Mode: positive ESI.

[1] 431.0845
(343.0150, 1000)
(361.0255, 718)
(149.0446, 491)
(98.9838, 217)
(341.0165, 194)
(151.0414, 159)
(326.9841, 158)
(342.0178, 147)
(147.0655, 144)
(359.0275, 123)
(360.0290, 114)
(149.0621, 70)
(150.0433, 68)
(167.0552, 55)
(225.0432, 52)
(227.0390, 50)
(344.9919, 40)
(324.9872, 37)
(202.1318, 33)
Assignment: Likely metal adduct ion. Estimated probability 0.54. Elutes at 50.5 min.

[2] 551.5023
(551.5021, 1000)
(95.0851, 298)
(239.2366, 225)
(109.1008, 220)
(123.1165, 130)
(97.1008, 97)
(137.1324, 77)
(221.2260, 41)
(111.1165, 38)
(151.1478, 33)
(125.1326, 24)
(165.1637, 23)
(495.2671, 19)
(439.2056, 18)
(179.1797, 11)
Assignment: Fragment formulas: 239.2366 C16H31O+, 109.1008 C8H13+, 95.0851 C7H11+. Composition C35H67O4+; not identified further. Estimated probability 1.00. Elutes at 48.0 min.

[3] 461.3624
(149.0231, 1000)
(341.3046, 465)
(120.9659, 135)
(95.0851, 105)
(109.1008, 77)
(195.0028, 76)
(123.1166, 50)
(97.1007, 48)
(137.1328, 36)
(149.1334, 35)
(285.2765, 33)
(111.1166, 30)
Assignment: C29H49O4+; most likely C29H48O4 as [M+H]+. No structure assigned. Estimated probability 0.85. Elutes at 51.5 min.
Structure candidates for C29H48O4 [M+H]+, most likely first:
1-O-decyl 2-O-undecyl benzene-1,2-dicarboxylate, CCCCCCCCCCCOC(=O)c1ccccc1C(=O)OCCCCCCCCCC: 19%
2-henicosoxycarbonylbenzoic acid, CCCCCCCCCCCCCCCCCCCCCOC(=O)c1ccccc1C(=O)O: 7%
1-O-decyl 2-O-(9-methyldecyl) benzene-1,2-dicarboxylate, CCCCCCCCCCOC(=O)c1ccccc1C(=O)OCCCCCCCCC(C)C: 3%
other: 71%

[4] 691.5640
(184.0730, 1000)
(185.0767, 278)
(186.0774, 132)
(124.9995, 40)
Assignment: Likely inorganic or metal-containing ion. A better scan would help confirm this. Estimated probability 0.78. Elutes at 48.0 min.

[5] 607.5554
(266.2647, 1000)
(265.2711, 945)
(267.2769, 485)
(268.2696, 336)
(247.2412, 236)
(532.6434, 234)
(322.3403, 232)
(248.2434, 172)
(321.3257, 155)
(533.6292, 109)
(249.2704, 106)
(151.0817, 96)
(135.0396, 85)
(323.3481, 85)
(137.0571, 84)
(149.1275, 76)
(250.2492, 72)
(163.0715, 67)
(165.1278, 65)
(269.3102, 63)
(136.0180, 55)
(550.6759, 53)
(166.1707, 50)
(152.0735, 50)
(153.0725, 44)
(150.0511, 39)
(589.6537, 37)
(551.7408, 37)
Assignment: Best ion formula, uncertain: C39H73O4+. What was isolated is the M+2 isotope of that ion. Elutes at 52.4 min.

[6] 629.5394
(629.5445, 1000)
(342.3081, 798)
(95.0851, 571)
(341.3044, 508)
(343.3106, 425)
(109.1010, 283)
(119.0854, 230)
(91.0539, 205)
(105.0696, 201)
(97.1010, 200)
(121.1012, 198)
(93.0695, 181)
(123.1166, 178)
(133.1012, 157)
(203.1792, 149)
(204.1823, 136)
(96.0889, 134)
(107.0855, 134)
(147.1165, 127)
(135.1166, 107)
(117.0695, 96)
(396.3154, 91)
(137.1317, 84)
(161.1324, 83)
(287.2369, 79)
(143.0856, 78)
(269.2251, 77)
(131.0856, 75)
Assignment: By mass alone: 119.0854 C9H11+, 109.1010 C8H13+, 95.0851 C7H11+. Elutes at 50.3 min.

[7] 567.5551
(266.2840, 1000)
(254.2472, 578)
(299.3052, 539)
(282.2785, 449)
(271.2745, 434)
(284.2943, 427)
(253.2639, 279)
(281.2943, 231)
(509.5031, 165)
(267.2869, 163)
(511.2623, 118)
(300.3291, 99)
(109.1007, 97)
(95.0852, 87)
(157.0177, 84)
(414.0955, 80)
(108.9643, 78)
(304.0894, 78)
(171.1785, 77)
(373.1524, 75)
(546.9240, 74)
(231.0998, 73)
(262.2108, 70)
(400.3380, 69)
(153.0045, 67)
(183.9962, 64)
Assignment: Likely inorganic or metal-containing ion. A better scan would help confirm this. Estimated probability 0.78. Elutes at 54.2 min.

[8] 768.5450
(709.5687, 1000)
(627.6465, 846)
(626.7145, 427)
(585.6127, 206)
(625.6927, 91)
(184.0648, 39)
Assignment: Best ion formula, uncertain: C43H77NO8P+. What was isolated is the M+2 isotope of that ion. Elutes at 54.1 min.

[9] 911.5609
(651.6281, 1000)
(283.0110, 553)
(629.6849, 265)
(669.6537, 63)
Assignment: Probably PI 38:3, C47H85O13P, as [M+Na]+. A better scan would help confirm this. Estimated probability 0.90. Elutes at 51.4 min.

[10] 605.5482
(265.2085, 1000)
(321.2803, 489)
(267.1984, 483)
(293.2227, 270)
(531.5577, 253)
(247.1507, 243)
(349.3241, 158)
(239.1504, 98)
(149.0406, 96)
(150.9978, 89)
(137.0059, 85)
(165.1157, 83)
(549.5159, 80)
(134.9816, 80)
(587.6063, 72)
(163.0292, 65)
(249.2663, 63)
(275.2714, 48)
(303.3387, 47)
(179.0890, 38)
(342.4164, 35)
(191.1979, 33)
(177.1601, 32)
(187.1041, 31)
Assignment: Composition C39H73O4+; not identified further. A better scan would help confirm this. Some main peaks are unassigned, so the spectrum may be mixed. Elutes at 52.1 min.

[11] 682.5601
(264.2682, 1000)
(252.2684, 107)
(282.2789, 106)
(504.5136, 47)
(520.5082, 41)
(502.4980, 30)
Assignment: Probably HexCer 34:1;O2, C40H77NO8, as [M+H-H2O]+. Estimated probability 0.81. Elutes at 52.2 min.

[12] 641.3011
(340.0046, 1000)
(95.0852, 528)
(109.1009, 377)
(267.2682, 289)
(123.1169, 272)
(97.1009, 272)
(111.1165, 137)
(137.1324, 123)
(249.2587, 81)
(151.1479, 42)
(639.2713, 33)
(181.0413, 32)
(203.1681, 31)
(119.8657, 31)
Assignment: By mass alone: 123.1169 C9H15+, 109.1009 C8H13+, 95.0852 C7H11+. Elutes at 52.8 min.

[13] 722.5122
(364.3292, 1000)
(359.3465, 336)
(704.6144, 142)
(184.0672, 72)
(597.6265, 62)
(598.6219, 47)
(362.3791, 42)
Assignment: Composition C41H73NO7P+; not identified further. A better scan would help confirm this. Some main peaks are unassigned, so the spectrum may be mixed. Elutes at 53.0 min.

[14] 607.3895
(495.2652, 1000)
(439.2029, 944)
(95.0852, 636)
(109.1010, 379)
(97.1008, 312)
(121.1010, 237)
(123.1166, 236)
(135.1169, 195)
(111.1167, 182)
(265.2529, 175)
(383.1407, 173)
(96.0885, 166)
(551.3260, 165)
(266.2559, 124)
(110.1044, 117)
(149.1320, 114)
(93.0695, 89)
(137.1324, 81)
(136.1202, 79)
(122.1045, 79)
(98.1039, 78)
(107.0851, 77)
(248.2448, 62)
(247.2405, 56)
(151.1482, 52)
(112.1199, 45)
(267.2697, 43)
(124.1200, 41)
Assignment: Precursor loses C4H8 to 551.3260. Peaks explained: 495.2652 C30H40O4P+, 439.2029 C26H32O4P+, 95.0852 C7H11+. C38H56O4P+; most likely C38H55O4P as [M+H]+. No structure assigned. Estimated probability 0.79. Elutes at 54.3 min.
Structure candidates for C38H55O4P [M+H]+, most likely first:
CC(C)(C)c1ccc(OP(=O)(Oc2ccc(C(C)(C)C)cc2C(C)(C)C)Oc2ccc(C(C)(C)C)cc2C(C)(C)C)cc1 (in silico): 15%
(2-tert-butylphenyl) bis(2,4-ditert-butylphenyl) phosphate, CC(C)(C)c1ccc(OP(=O)(Oc2ccccc2C(C)(C)C)Oc2ccc(C(C)(C)C)cc2C(C)(C)C)c(C(C)(C)C)c1: 6%
other: 79%

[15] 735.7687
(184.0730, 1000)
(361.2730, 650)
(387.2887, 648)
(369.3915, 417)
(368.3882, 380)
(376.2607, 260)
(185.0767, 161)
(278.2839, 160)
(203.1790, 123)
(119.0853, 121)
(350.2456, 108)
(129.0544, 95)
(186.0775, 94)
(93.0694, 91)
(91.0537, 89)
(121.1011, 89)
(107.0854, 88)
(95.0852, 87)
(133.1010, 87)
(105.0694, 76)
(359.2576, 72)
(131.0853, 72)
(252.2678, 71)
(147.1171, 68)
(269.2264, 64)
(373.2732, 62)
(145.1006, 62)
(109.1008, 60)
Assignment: By mass alone: 129.0544 C6H9O3+, 119.0853 C9H11+, 93.0694 C7H9+. Elutes at 54.2 min.

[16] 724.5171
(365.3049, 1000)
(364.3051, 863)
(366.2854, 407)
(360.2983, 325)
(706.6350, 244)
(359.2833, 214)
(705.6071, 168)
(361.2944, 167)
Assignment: Best ion formula, uncertain: C41H73NO7P+. What was isolated is the M+2 isotope of that ion. Elutes at 53.2 min.

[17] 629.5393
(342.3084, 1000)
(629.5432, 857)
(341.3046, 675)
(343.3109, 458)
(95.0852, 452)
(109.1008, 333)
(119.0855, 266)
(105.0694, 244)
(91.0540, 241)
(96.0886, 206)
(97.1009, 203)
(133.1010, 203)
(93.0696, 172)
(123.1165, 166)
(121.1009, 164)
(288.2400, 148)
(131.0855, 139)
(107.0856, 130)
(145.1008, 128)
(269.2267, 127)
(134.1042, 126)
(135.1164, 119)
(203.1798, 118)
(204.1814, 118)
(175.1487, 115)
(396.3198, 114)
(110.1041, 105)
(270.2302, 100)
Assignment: By mass alone: 119.0855 C9H11+, 109.1008 C8H13+, 95.0852 C7H11+. Elutes at 49.2 min.

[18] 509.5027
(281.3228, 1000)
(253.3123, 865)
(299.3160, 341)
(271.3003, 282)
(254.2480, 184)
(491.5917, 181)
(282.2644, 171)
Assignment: Composition C32H65N2O2+; not identified further. A better scan would help confirm this. Elutes at 54.1 min.

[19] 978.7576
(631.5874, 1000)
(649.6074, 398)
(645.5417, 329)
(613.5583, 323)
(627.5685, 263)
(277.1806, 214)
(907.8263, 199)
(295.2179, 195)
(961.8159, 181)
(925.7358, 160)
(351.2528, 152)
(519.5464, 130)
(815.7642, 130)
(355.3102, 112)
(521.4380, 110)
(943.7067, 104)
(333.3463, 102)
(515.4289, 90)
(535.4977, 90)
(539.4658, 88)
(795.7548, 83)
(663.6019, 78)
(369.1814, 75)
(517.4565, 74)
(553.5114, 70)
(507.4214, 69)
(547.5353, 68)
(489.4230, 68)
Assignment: Best ion formula, uncertain: C57H104NO11+. Elutes at 49.4 min.

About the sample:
Organism or sample type: Homo sapiens
Instrument: LTQ Orbitrap Velos
This injection: treatment: MERS-CoV delta4b mutant infection; material: Calu-3 2B4 cells; time: 12 hours; method: lipidomics, positive mode
Data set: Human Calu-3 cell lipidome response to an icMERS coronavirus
